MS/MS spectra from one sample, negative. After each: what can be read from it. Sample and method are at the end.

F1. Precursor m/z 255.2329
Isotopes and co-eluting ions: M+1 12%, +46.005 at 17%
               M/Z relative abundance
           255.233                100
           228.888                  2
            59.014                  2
Tentative composition C16H31O2-. A better scan would help confirm this. Retention 512 s. CE 28.

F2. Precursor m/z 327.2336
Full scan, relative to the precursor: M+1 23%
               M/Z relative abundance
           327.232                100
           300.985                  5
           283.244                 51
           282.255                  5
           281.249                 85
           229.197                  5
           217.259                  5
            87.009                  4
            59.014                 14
The ion is C22H31O2-. Possibly formed in the source. Retention 519 s. CE 28.

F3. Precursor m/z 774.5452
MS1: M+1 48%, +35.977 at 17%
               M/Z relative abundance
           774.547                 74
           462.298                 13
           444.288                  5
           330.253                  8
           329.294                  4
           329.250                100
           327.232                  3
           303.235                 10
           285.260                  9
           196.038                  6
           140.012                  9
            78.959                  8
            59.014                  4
Tentatively the lipid PE O-40:7 (C45H78NO7P, [M-H]-). Confidence 0.53. Retention 522 s. CE 28.
Fragment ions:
774.547 = C45H77NO7P- precursor
462.298 = C23H45NO6P-
444.288 = C23H43NO5P-
329.250 = C22H33O2-
285.260 = C21H33-
196.038 = C5H11NO5P-
140.012 = C2H7NO4P-
78.959 = O3P-
59.014 = C2H3O2-

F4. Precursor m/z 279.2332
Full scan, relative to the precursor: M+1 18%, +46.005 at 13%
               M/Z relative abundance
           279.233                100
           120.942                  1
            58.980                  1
Tentative composition C18H31O2-. A better scan would help confirm this. Retention 522 s. CE 28.

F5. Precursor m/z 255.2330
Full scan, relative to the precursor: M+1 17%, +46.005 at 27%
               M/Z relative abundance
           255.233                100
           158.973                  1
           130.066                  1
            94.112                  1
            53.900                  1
Tentative composition C16H31O2-. Possibly formed in the source. Retention 522 s. CE 28.

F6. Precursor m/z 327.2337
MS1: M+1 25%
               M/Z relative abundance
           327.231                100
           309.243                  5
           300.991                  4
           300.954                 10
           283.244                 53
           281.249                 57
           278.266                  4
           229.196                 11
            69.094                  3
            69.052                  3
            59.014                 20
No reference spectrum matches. No formula scored well. Losses from the precursor: CO2 to 283.244. Small ions: 59.014 C2H3O2-. Retention 540 s. CE 28.

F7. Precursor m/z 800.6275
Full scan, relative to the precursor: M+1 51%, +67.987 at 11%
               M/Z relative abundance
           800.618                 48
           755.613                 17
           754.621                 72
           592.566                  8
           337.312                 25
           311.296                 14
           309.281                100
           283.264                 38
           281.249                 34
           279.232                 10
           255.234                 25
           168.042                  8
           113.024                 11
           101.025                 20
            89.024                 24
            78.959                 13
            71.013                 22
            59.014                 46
Tentative composition C45H86NO10-. Confidence 0.77. Retention 546 s. CE 28.
Fragment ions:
800.618 = C45H86NO10- precursor
754.621 = C44H84NO8-
592.566 = C38H74NO3-
337.312 = C22H41O2-
311.296 = C20H39O2-
309.281 = C20H37O2-
283.264 = C18H35O2-
281.249 = C18H33O2-
279.232 = C18H31O2-
255.234 = C16H31O2-
113.024 = C5H5O3-
101.025 = C4H5O3-
89.024 = C3H5O3-
71.013 = C3H3O2-
59.014 = C2H3O2-

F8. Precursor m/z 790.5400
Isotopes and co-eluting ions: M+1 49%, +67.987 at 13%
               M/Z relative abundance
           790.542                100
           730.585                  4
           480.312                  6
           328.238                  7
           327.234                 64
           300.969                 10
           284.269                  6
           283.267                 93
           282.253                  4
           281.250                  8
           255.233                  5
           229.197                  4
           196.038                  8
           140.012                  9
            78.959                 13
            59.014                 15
The ion is C45H77NO8P-. Retention 549 s. CE 28.

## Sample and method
Sample origin: Mus musculus
Mass spectrometer: Thermo Q Exactive HF hybrid Orbitrap
Material: liver
Medium: standard chow diet
Data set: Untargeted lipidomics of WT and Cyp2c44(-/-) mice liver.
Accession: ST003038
